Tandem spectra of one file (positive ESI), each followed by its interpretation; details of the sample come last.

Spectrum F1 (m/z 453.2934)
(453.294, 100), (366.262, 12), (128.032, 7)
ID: Likely formula C22H42N2O6 ([M+Na]+, ion C22H42N2NaO6+). A better scan would help confirm this. Elutes at 15.9 min.
Ranked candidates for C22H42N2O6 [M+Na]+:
23% N-3-hydroxy-13-methyl-hexadecanoyl glycyl-serine, CC(C)CCCCCCCCCCCC(O)CC(=O)NCC(=O)NC(CO)C(=O)O
5% CCCCCCCCCCCCCCC(O)CC(=O)NCC(=O)NC(CO)C(=O)O (in silico)
3% CCCC(C)CCCCCCCCCC(O)CC(=O)NCC(=O)NC(CO)C(=O)O
69% none of these
Peak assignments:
453.294: precursor
128.032: C3H7NNaO3+

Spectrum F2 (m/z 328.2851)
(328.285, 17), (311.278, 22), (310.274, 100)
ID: Likely formula C19H37NO3 ([M+H]+, ion C19H38NO3+). Elutes at 15.6 min.
Peak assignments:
328.285: precursor
310.274: C19H36NO2+ (loss of H2O)

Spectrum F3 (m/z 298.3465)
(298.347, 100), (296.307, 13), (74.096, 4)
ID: Composition C20H44N+; not identified further. Elutes at 16.7 min.

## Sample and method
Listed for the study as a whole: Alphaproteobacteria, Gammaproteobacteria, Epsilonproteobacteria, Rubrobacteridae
MS platform: maXis
Preparation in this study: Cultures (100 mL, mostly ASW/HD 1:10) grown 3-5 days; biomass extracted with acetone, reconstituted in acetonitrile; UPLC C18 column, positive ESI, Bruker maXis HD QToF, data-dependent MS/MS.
Sample metadata: material: bacterial cells; method: C18 reversed phase, positive ESI, maXis QToF; extract: acetone extract of biomass
Project: A metabolomics toolbox to assess and compare the metabolic potential of unexplored recalcitrant bacteria
Accession: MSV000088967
